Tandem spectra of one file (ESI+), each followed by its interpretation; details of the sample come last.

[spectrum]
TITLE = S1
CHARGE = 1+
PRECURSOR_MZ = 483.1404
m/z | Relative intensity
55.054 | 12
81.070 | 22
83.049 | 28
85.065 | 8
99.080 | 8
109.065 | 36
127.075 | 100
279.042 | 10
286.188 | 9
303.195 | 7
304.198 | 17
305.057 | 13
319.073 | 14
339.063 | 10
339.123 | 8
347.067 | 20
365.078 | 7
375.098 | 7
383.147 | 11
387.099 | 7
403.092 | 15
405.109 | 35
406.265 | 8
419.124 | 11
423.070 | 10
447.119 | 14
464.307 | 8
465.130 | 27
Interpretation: Precursor loses H2O to 465.130, 2 H2O to 447.119, CH2O2 + H2O to 419.124. Ranked ion formulas (unconfirmed): C27H24NaO7+ (85% of fragment height). Top candidate: [M+Na]+ of C27H24O7. Under C27H24NaO7+: fragments: 465.130 C27H22NaO6+, 419.124 C26H20NaO4+, 405.109 C25H18NaO4+, 375.098 C24H16NaO3+, 365.078 C22H14NaO4+, 347.067 C22H12NaO3+, 339.123 C20H19O5+, 319.073 C21H12NaO2+, 127.075 C7H11O2+, 109.065 C7H9O+, 99.080 C6H11O+, 85.065 C5H9O+, 83.049 C5H7O+, 81.070 C6H9+, 55.054 C4H7+. It comes off at 4.3 min.

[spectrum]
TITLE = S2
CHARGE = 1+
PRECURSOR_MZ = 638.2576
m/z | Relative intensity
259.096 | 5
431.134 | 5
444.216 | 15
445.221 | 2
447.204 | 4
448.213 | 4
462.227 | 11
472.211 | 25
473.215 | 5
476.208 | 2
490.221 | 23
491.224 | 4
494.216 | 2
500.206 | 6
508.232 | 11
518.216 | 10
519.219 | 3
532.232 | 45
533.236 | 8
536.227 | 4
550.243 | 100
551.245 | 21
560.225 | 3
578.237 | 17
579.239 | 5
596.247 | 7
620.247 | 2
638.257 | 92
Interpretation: Precursor loses C2H4O2 to 578.237, C6H8O6 to 462.227. Ranked ion formulas (unconfirmed): C34H40NO11+ (91% of fragment height); C32H41NNaO11+ (97% of fragment height). Under C34H40NO11+: assigned ions: 596.247 C32H38NO10+, 578.237 C32H36NO9+, 550.243 C31H36NO8+, 532.232 C31H34NO7+, 518.216 C30H32NO7+, 508.232 C29H34NO7+, 500.206 C30H30NO6+, 490.221 C29H32NO6+, 472.211 C29H30NO5+, 462.227 C28H32NO5+, 444.216 C28H30NO4+, 431.134 C22H23O9+, 259.096 C15H15O4+. It comes off at 4.3 min.

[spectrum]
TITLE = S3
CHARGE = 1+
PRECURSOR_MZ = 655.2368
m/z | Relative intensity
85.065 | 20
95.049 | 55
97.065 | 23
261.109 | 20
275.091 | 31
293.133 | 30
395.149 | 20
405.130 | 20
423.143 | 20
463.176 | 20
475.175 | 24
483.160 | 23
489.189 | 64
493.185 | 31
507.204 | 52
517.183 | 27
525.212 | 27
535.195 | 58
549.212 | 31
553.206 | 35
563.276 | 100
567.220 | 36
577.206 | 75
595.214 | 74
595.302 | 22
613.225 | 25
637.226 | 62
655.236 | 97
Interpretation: C34H39O13+; most likely C34H38O13 as [M+H]+. No structure assigned. Confidence 0.80. It comes off at 4.4 min.
Annotated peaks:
- 85.065: C5H9O+
- 95.049: C6H7O+
- 97.065: C6H9O+
- 275.091: C15H15O5+
- 293.133: C23H17+
- 395.149: C23H23O6+
- 423.143: C24H23O7+
- 463.176: C27H27O7+
- 475.175: C28H27O7+
- 489.189: C29H29O7+
- 493.185: C28H29O8+
- 517.183: C30H29O8+
- 525.212: C29H33O9+
- 535.195: C30H31O9+
- 549.212: C31H33O9+
- 553.206: C30H33O10+
- 567.220: C31H35O10+ loss of C3H4O3
- 577.206: C32H33O10+ loss of C2H6O3
- 595.214: C32H35O11+ loss of C2H4O2
- 613.225: C32H37O12+ loss of C2H2O
- 637.226: C34H37O12+ loss of H2O
- 655.236: C34H39O13+ precursor

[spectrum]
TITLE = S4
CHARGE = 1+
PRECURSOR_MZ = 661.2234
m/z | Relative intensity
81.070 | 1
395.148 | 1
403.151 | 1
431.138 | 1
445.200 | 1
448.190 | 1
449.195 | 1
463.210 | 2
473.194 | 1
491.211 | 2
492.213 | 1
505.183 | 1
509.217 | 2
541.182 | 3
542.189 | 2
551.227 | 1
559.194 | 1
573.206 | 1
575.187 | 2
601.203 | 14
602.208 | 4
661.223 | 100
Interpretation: Tentatively Cochliodone A, CC(=O)OC1(C)C(=O)C2=COC3(CCCC(C)O3)CC2=C(C2=C3CC4(CCCC(C)O4)OC=C3C(=O)C(C)(OC(C)=O)C2=O)C1=O (C34H38O12, [M+Na]+). Confidence 0.55. It comes off at 4.5 min.
Possible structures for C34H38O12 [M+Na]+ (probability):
- Cochliodone A, CC(=O)OC1(C)C(=O)C2=COC3(CCCC(C)O3)CC2=C(C2=C3CC4(CCCC(C)O4)OC=C3C(=O)C(C)(OC(C)=O)C2=O)C1=O (55%)
- Cochliodone H, CC(=O)OC1(C)C(=O)C2=COC(CCCC(C)O)=CC2=C(C2=C3CC4(CCCC(C)O4)OC=C3C(=O)C(C)(OC(C)=O)C2=O)C1=O (3%)
- other (42%)
Annotated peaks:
- 81.070: C6H9+
- 395.148: C23H23O6+
- 403.151: C23H24NaO5+
- 445.200: C28H29O5+
- 509.217: C29H33O8+
- 542.189: C30H31NaO8+•
- 551.227: C31H35O9+
- 575.187: C30H32NaO10+ loss of C4H6O2
- 601.203: C32H34NaO10+ loss of C2H4O2
- 661.223: C34H38NaO12+ precursor

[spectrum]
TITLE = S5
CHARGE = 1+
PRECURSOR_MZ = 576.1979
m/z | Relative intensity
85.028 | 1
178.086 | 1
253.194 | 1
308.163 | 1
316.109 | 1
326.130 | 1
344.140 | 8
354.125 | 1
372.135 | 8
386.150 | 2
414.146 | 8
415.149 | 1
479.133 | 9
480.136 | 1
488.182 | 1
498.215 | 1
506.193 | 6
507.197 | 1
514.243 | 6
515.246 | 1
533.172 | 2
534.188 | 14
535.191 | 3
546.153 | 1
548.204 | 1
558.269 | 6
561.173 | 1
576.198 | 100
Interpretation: Precursor loses C2H2O to 534.188, C6H10O5 to 414.146. Small ions: 85.028 C4H5O2+. It comes off at 4.5 min.

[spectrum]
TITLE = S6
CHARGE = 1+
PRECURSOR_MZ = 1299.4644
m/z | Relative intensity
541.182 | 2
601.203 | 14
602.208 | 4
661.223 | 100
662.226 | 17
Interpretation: Ion formula C68H76NaO24+; adduct and structure open. Another ion of the same compound would help confirm this. Much of the strong signal is not assigned to this ion. It comes off at 4.5 min.

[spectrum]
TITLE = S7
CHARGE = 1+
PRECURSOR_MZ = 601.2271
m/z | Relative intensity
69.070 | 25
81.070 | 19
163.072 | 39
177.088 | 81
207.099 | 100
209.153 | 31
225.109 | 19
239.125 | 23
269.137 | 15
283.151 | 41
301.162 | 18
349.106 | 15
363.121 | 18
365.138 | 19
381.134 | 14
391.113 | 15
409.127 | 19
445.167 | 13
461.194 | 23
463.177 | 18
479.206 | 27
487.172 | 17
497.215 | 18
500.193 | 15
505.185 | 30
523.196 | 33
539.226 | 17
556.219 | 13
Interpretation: Small ions: 81.070 C6H9+, 69.070 C5H9+. It comes off at 4.6 min.

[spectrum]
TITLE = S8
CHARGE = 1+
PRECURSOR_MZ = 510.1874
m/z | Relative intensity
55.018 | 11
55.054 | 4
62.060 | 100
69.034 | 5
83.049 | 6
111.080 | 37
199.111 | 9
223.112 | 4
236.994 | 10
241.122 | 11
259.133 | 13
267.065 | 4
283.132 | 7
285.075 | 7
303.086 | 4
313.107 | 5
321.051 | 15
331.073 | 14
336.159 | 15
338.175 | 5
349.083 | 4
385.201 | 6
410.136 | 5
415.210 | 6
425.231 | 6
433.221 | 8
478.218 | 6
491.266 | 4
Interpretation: Small ions: 111.080 C7H11O+, 83.049 C5H7O+, 62.060 C2H8NO+, 55.018 C3H3O+. Ranked ion formulas (unconfirmed): C24H33NO9P+ (93% of fragment height). It comes off at 4.6 min.

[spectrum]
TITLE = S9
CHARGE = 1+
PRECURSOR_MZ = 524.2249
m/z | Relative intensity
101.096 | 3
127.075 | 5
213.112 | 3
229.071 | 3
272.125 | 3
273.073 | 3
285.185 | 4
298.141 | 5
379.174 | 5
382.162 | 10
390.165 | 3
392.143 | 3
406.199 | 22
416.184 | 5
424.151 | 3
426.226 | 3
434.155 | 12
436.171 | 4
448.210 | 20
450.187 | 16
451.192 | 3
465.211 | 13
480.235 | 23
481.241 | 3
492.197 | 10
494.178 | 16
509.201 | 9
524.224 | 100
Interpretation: Tentative composition C27H35NNaO8+. Confidence 0.63. It comes off at 4.6 min.
Possible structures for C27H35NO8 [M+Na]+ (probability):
- Sedecamycin, CC(=O)OC1C=CC(C)=CCC(O)C=CC(C)=CC(NC(=O)C(C)=O)C2(C)C(=O)OC(C1)C(C)C2=O (20%)
- other (80%)
Annotated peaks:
- 101.096: C6H13O+
- 127.075: C7H11O2+
- 213.112: C11H17O4+
- 229.071: C10H13O6+
- 272.125: C14H19NNaO3+
- 273.073: C13H14NaO5+
- 285.185: C19H25O2+
- 298.141: C16H21NNaO3+
- 379.174: C20H27O7+
- 382.162: C20H25NNaO5+
- 390.165: C22H25NNaO4+
- 392.143: C18H25NaO8+•
- 406.199: C23H29NNaO4+
- 434.155: C23H25NNaO6+ loss of C4H10O2
- 436.171: C23H27NNaO6+ loss of C4H8O2
- 450.187: C24H29NNaO6+ loss of C3H6O2
- 465.211: C25H32NNaO6+•
- 480.235: C26H35NNaO6+ loss of CO2
- 492.197: C26H31NNaO7+ loss of CH4O
- 494.178: C25H29NNaO8+ loss of C2H6
- 509.201: C26H32NNaO8+•
- 524.224: C27H35NNaO8+ precursor

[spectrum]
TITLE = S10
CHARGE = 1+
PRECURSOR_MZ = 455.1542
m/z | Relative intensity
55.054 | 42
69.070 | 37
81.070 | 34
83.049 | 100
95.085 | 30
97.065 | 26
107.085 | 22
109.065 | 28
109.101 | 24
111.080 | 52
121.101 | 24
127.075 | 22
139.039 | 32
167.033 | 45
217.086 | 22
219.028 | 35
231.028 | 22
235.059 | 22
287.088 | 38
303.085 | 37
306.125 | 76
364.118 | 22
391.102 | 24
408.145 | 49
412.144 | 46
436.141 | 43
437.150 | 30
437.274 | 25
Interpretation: Ranked ion formulas (unconfirmed): C21H27O11+ (71% of fragment height). Top candidate: [M+H]+ of C21H26O11. Under C21H27O11+: fragments: 391.102 C19H19O9+, 303.085 C16H15O6+, 235.059 C12H11O5+, 231.028 C12H7O5+, 219.028 C11H7O5+, 217.086 C13H13O3+, 167.033 C8H7O4+, 139.039 C7H7O3+, 127.075 C7H11O2+, 121.101 C9H13+, 111.080 C7H11O+, 109.101 C8H13+, 109.065 C7H9O+, 107.085 C8H11+, 97.065 C6H9O+, 95.085 C7H11+, 83.049 C5H7O+, 81.070 C6H9+, 69.070 C5H9+, 55.054 C4H7+. It comes off at 4.7 min.

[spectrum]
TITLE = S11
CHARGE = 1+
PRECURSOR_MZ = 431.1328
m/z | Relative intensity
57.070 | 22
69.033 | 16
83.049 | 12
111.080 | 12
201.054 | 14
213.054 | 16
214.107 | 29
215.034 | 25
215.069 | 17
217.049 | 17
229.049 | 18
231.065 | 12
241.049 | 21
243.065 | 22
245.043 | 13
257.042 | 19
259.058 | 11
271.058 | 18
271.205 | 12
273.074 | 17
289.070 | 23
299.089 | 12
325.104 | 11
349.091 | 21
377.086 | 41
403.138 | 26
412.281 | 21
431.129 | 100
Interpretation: Precursor loses CO to 403.138. Small ions: 111.080 C7H11O+, 83.049 C5H7O+, 69.033 C4H5O+, 57.070 C4H9+. It comes off at 4.7 min.

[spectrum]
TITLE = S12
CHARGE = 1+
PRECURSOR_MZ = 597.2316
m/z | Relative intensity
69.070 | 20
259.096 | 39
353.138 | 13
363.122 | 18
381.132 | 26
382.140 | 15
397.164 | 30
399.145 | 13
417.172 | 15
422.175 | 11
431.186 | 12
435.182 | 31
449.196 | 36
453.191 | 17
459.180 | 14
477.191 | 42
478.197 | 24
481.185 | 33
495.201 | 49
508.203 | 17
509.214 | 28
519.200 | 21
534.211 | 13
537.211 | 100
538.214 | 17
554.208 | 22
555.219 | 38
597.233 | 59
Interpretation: C32H37O11+; most likely C32H36O11 as [M+H]+. No structure assigned. Confidence 0.86. It comes off at 4.7 min.
Annotated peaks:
- 69.070: C5H9+
- 259.096: C15H15O4+
- 353.138: C21H21O5+
- 363.122: C22H19O5+
- 381.132: C22H21O6+
- 382.140: C22H22O6+•
- 397.164: C23H25O6+
- 399.145: C22H23O7+
- 431.186: C27H27O5+
- 449.196: C27H29O6+
- 453.191: C26H29O7+
- 459.180: C28H27O6+
- 477.191: C28H29O7+
- 478.197: C28H30O7+•
- 481.185: C27H29O8+
- 495.201: C28H31O8+
- 509.214: C29H33O8+ loss of C3H4O3
- 519.200: C30H31O8+ loss of C2H6O3
- 537.211: C30H33O9+ loss of C2H4O2
- 597.233: C32H37O11+ precursor

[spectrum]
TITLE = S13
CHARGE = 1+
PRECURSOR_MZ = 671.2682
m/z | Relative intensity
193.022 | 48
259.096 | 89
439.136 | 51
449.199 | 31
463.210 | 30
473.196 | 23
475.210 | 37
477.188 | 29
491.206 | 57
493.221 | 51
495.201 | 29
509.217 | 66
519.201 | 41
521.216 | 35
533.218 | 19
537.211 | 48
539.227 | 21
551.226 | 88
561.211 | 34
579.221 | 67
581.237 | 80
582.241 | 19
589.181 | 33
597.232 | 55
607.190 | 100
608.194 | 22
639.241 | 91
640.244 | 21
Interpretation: Precursor loses CH4O to 639.241, C5H8O4 to 539.227, C6H10O5 to 509.217, C6H12O6 to 491.206. It comes off at 4.7 min.

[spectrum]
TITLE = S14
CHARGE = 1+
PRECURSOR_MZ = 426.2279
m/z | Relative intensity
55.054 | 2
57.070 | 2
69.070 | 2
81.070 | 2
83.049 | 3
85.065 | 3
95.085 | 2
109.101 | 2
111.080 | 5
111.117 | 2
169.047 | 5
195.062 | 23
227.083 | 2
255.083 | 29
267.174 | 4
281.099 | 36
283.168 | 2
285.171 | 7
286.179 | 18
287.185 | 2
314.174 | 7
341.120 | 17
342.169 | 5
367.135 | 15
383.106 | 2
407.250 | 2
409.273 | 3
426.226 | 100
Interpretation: Tentative composition C25H32NO5+. Another ion of the same compound would help confirm this. It comes off at 4.7 min.

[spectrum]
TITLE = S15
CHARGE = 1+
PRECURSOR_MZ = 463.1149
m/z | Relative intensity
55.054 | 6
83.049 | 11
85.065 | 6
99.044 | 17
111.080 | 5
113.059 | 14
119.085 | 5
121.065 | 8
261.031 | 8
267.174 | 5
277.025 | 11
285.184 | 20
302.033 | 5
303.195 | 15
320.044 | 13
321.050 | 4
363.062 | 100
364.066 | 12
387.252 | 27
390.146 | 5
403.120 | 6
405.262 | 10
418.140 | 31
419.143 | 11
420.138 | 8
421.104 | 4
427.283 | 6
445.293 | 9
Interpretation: Small ions: 121.065 C8H9O+, 113.059 C6H9O2+, 111.080 C7H11O+, 99.044 C5H7O2+, 85.065 C5H9O+, 83.049 C5H7O+, 55.054 C4H7+. It comes off at 4.8 min.

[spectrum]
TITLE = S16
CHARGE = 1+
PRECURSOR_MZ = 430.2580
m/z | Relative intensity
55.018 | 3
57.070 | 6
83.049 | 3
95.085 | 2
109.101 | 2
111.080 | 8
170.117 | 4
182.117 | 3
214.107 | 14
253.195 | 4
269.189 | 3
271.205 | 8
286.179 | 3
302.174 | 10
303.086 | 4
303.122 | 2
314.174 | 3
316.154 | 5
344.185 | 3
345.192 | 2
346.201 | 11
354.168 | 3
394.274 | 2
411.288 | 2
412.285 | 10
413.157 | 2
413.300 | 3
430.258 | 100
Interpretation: Tentative composition C25H36NO5+. Confidence 0.58. It comes off at 4.8 min.
Annotated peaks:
- 55.018: C3H3O+
- 57.070: C4H9+
- 83.049: C5H7O+
- 95.085: C7H11+
- 109.101: C8H13+
- 111.080: C7H11O+
- 170.117: C9H16NO2+
- 182.117: C10H16NO2+
- 214.107: C10H16NO4+
- 253.195: C19H25+
- 269.189: C19H25O+
- 271.205: C19H27O+
- 286.179: C18H24NO2+
- 302.174: C18H24NO3+
- 303.122: C17H19O5+
- 314.174: C19H24NO3+
- 316.154: C18H22NO4+
- 344.185: C20H26NO4+ loss of C5H10O
- 345.192: C20H27NO4+•
- 346.201: C20H28NO4+ loss of C5H8O
- 430.258: C25H36NO5+ precursor

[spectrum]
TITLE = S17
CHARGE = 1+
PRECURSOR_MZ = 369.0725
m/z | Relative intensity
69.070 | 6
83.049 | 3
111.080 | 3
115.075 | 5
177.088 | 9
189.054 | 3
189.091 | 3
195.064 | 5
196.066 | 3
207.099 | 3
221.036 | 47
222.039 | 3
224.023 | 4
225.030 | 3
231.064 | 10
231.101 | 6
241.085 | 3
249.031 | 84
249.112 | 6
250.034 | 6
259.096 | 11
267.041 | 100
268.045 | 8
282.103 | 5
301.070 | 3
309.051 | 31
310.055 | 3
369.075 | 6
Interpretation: Tentative composition C17H18ClO7+. Confidence 0.66. It comes off at 4.8 min.
Annotated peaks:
- 69.070: C5H9+
- 115.075: C6H11O2+
- 221.036: C12H10ClO2+
- 231.064: C13H11O4+
- 231.101: C14H15O3+
- 249.031: C13H10ClO3+
- 249.112: C14H17O4+
- 259.096: C15H15O4+
- 267.041: C13H12ClO4+
- 309.051: C15H14ClO5+ loss of C2H4O2
- 369.075: C17H18ClO7+ precursor

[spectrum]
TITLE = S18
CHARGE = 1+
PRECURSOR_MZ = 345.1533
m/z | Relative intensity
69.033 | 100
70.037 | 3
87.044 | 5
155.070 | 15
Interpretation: Tentative composition C16H25O8+. Confidence 0.81. It comes off at 4.9 min.
Annotated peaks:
- 69.033: C4H5O+
- 87.044: C4H7O2+
- 155.070: C8H11O3+

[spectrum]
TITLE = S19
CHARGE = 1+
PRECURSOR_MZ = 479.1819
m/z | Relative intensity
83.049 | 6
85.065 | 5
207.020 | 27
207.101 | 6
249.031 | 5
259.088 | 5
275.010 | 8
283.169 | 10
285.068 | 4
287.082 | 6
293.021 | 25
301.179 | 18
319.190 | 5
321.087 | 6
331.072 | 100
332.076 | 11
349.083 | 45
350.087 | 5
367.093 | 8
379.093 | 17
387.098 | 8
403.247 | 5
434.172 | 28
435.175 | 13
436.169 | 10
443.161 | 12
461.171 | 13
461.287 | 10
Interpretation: Precursor loses H2O to 461.171, 2 H2O to 443.161. Small ions: 83.049 C5H7O+. It comes off at 4.9 min.

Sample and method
Sample origin: Alternaria
Instrument: Q Exactive
Method: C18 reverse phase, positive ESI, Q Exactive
Material: fungal culture extract
Time: 3 weeks
Extract: ethyl acetate
Study: Chemical and Genetic Fungal Diversity
